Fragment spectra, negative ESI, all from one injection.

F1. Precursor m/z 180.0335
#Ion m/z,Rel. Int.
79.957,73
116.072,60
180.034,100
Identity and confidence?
C5H10NO4S-; most likely C5H11NO4S as [M-H]-. No structure assigned. Estimated probability 0.99.
Peak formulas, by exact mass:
- 180.034 precursor
- 116.072 C5H10NO2- loss of O2S
Structure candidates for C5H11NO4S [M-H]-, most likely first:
- CC(C)C(N)C(=O)S(=O)(=O)O (in silico), p=15%
- diethylamino(oxo)methanesulfonic acid, CCN(CC)C(=O)S(=O)(=O)O, p=6%
- Acamprosate, CC(=O)NCCCS(=O)(=O)O, p=4%
- 2-(propanoylamino)ethanesulfonic acid, CCC(=O)NCCS(=O)(=O)O, p=3%
- other, p=72%

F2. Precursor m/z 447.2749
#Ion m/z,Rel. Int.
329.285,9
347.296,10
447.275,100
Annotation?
Ion formula probably C26H39O6-. Estimated probability 0.83.
Peak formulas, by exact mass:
- 447.275 precursor
- 347.296 C23H39O2- loss of C3O4
- 329.285 C23H37O- loss of C3H2O5

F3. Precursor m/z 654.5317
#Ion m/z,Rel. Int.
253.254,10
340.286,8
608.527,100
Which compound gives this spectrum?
Ion formula probably C38H72NO7-. Estimated probability 0.84.
Peak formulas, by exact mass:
- 608.527 C37H70NO5- loss of CH2O2
- 340.286 C20H38NO3-
- 253.254 C17H33O-

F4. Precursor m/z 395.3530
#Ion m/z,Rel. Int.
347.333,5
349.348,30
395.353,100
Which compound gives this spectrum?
Composition C25H47O3-; not identified further. Estimated probability 1.00.
Peak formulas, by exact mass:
- 395.353 precursor
- 349.348 C24H45O- loss of CH2O2
- 347.333 C24H43O- loss of CH4O2

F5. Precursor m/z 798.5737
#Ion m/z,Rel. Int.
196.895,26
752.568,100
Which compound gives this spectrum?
Composition C44H80NO11-; not identified further. Estimated probability 0.94.
Peak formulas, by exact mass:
- 752.568 C43H78NO9- loss of CH2O2

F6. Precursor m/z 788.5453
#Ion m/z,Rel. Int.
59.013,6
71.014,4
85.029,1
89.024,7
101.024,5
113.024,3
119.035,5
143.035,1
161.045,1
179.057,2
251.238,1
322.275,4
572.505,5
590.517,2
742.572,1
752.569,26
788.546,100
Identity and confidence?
C43H79ClNO9-; most likely C43H79NO9 as [M+Cl]-. No structure assigned. Estimated probability 0.76.
Peak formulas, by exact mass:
- 788.546 precursor
- 752.569 C43H78NO9- loss of HCl
- 590.517 C37H68NO4- loss of C6H11ClO5
- 572.505 C37H66NO3-
- 322.275 C20H36NO2-
- 251.238 C17H31O-
- 179.057 C6H11O6-
- 119.035 C4H7O4-
- 113.024 C5H5O3-
- 101.024 C4H5O3-
- 89.024 C3H5O3-
- 71.014 C3H3O2-
- 59.013 C2H3O2-

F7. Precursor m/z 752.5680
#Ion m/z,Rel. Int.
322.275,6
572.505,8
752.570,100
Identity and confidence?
Likely the lipid HexCer 37:3;O3 (C43H79NO9, [M-H]-). Estimated probability 0.72.
Peak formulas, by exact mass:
- 752.570 precursor
- 572.505 C37H66NO3- loss of C6H12O6
- 322.275 C20H36NO2-

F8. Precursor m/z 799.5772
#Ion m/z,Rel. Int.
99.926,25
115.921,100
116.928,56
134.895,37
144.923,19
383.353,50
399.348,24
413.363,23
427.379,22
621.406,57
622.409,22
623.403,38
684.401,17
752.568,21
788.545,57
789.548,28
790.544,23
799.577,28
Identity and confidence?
Composition C44H80NO11-; not identified further. The selected precursor is its M+1 isotope peak.

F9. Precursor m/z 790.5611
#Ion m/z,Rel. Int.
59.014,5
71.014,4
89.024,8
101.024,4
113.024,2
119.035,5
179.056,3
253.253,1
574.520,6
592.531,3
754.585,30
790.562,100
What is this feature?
Likely the lipid HexCer 37:2;O3 (C43H81NO9, [M+Cl]-). Estimated probability 0.79.
Peak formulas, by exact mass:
- 790.562 precursor
- 754.585 C43H80NO9- loss of HCl
- 592.531 C37H70NO4- loss of C6H11ClO5
- 574.520 C37H68NO3-
- 253.253 C17H33O-
- 179.056 C6H11O6-
- 119.035 C4H7O4-
- 113.024 C5H5O3-
- 101.024 C4H5O3-
- 89.024 C3H5O3-
- 71.014 C3H3O2-
- 59.014 C2H3O2-

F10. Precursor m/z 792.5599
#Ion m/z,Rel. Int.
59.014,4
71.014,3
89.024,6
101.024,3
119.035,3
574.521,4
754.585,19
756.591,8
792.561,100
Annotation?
Small ions: 119.035 C4H7O4-, 101.024 C4H5O3-, 89.024 C3H5O3-, 71.014 C3H3O2-, 59.014 C2H3O2-. No confident formula. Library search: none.

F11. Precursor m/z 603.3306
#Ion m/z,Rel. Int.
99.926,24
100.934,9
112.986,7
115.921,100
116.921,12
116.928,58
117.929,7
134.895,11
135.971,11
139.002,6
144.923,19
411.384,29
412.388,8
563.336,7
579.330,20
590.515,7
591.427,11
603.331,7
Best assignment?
Composition C30H52O10P-; not identified further. This scan alone may not settle the call. Much of the strong signal is not assigned to this ion.

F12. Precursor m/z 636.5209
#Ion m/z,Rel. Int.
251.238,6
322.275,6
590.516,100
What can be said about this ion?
Composition C38H70NO6-; not identified further. Likely class: Sphingolipids. Estimated probability 0.99.
Peak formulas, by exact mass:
- 590.516 C37H68NO4- loss of CH2O2
- 322.275 C20H36NO2-
- 251.238 C17H31O-

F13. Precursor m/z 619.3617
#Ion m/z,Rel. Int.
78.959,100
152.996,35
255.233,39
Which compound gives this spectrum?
Tentatively the lipid PA 28:2;O2 (C31H57O10P, [M-H]-). Estimated probability 0.67.
Peak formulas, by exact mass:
- 255.233 C16H31O2-
- 152.996 C3H6O5P-
- 78.959 O3P-

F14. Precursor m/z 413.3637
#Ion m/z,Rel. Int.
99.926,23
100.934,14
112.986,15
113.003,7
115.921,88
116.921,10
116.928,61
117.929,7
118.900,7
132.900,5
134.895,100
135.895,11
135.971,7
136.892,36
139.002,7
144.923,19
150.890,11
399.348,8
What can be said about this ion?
Ion formula probably C25H49O4-. Much of the strong signal is not assigned to this ion.

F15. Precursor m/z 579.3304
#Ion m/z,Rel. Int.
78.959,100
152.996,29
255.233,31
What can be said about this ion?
Likely the lipid PA 25:1;O2 (C28H53O10P, [M-H]-). Estimated probability 0.87.
Peak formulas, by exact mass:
- 255.233 C16H31O2-
- 152.996 C3H6O5P-
- 78.959 O3P-
